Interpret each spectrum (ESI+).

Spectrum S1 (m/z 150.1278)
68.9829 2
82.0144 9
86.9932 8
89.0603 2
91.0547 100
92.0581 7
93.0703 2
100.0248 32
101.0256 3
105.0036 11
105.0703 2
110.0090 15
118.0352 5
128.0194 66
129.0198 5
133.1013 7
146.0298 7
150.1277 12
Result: Ion formula C10H16N+; adduct and structure open. Much of the strong signal is not assigned to this ion. tR 2.3 min.

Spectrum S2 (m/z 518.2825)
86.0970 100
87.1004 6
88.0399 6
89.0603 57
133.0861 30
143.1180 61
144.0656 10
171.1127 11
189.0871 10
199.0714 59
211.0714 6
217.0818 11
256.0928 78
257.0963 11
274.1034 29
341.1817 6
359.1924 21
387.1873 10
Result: Fragments with one fitting formula: 144.0656 C6H10NO3+, 143.1180 C7H15N2O+, 133.0861 C6H13O3+, 89.0603 C4H9O2+, 88.0399 C3H6NO2+, 86.0970 C5H12N+. Commonly read as 133.0861 (polyethylene glycol unit), 89.0603 (polyethylene glycol unit), 86.0970 (leucine or isoleucine immonium), though other structures fit. tR 2.6 min.

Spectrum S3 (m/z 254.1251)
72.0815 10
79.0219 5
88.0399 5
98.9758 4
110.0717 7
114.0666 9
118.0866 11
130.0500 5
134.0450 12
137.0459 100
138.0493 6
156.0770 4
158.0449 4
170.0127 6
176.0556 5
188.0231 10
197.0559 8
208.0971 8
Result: Fragments with one fitting formula: 137.0459 C5H5N4O+, 118.0866 C5H12NO2+, 114.0666 C4H8N3O+, 110.0717 C5H8N3+, 72.0815 C4H10N+. Ranked ion formulas (unconfirmed): C10H16N5O3+ (56% of fragment height). tR 0.3 min.

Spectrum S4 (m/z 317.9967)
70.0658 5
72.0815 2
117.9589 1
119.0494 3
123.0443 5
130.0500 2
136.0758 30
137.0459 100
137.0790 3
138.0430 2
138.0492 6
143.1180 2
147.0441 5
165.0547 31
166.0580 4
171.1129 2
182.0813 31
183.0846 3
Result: No confident match or formula. tR 0.3 min.

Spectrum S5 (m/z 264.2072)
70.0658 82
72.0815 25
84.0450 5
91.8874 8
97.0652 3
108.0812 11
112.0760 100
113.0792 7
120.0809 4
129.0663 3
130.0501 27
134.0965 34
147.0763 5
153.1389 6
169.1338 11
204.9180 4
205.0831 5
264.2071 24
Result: Likely formula C15H25N3O ([M+H]+, ion C15H26N3O+). Estimated probability 0.70. tR 2.0 min.
Fragment ions: 264.2071 precursor; 169.1338 C9H17N2O+ loss of C6H9N; 153.1389 C9H17N2+; 134.0965 C9H12N+; 112.0760 C6H10NO+; 108.0812 C7H10N+; 84.0450 C4H6NO+; 72.0815 C4H10N+; 70.0658 C4H8N+

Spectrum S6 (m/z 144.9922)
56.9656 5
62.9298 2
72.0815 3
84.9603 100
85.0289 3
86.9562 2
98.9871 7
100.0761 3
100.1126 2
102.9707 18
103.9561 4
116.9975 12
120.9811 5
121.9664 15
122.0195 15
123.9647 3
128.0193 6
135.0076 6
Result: Likely inorganic or metal-containing ion. Estimated probability 0.80. tR 1.9 min.

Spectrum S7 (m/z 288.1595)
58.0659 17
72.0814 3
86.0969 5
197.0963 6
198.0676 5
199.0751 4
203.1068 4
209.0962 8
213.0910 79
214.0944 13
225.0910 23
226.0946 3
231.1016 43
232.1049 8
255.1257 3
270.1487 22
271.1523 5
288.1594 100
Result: [M+H]+ of C17H21NO3; a weak lead is galanthamine, COc1ccc2c3c1OC1CC(O)C=CC31CCN(C)C2 or something close to it. Class: Amaryllidaceae alkaloids. Estimated probability 0.69. tR 0.7 min.
Fragment ions: 288.1594 precursor; 231.1016 C14H15O3+ loss of C3H7N; 225.0910 C15H13O2+ loss of C2H9NO; 213.0910 C14H13O2+ loss of C3H9NO; 209.0962 C15H13O+ loss of C2H9NO2; 203.1068 C13H15O2+ loss of C4H7NO; 199.0751 C13H11O2+ loss of C4H11NO; 197.0963 C14H13O+ loss of C3H9NO2; 86.0969 C5H12N+; 58.0659 C3H8N+
Chance of each structure for C17H21NO3 [M+H]+: galanthamine, COc1ccc2c3c1OC1CC(O)C=CC31CCN(C)C2, p=0.44; COc1ccc2c3c1OC1C(O)C=CCC31CCN(C)C2, p=0.04; COc1ccc2c3c1OC1CC(O)C=C(CN(C)C2)C31C (in silico), p=0.03; other, p=0.49

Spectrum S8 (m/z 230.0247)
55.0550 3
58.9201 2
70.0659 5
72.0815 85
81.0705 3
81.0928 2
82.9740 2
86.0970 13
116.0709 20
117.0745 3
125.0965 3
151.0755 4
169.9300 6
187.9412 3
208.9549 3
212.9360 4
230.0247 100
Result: Likely N-acetyl-dl-methionine, CSCCC(NC(C)=O)C(=O)O (C7H13NO3S, [M+K]+). Class: Carboxylic acids and derivatives. Another ion of the same compound would help confirm this. Estimated probability 0.84. tR 1.1 min.
Fragment ions: 230.0247 precursor; 116.0709 C5H10NO2+; 86.0970 C5H12N+; 72.0815 C4H10N+; 70.0659 C4H8N+

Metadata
Source given for the study: Homo sapiens
Mass spectrometer: Q Exactive
Study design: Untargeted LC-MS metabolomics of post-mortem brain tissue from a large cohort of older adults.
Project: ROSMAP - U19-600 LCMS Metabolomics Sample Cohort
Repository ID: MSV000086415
